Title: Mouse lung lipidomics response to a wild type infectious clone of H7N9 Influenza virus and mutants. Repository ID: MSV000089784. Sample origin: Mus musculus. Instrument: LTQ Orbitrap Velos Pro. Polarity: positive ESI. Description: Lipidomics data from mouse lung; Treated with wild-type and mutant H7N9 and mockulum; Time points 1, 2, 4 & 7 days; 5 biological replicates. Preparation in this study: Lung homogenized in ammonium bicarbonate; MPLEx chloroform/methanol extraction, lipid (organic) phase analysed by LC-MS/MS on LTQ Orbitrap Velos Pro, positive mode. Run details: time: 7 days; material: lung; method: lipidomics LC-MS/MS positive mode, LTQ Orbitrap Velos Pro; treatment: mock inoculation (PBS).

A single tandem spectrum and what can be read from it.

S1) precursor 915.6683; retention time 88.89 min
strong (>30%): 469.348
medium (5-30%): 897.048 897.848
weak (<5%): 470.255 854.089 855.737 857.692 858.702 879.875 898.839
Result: Tentative composition C56H92NaO8+.
Peaks:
- m/z 469.348 C34H45O+
